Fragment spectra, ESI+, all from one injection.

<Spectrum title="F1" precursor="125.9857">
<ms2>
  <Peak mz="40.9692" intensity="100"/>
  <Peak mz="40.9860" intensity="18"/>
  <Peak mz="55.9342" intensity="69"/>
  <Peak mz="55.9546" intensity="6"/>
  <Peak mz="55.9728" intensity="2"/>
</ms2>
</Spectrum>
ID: Reads as inorganic or metal-containing ion. Eluted at 19.9 min.

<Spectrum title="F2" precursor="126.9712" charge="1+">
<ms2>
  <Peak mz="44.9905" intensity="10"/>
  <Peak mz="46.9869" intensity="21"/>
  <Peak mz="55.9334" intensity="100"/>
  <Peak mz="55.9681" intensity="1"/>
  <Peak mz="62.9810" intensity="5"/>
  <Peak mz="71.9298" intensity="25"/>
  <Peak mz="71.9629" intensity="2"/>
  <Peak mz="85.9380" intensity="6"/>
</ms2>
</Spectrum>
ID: Reads as inorganic or metal-containing ion. Eluted at 19.9 min.

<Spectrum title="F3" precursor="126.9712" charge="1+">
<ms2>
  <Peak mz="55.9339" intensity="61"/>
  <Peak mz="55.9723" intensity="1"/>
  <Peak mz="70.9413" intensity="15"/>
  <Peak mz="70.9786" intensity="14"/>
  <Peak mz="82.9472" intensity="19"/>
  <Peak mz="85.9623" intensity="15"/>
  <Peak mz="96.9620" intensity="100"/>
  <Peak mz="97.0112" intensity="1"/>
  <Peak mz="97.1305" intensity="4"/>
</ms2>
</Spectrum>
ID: Reads as inorganic or metal-containing ion. Eluted at 19.9 min.

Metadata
Sample origin: Aspergillus section Flavi
Instrument: Agilent Quadrupole Time-of-Flight LC/MS
Medium: Czapek yeast agar (CYA)
Time: 7 days
Extract: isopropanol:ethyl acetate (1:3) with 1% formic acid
Material: agar culture plugs
Dataset: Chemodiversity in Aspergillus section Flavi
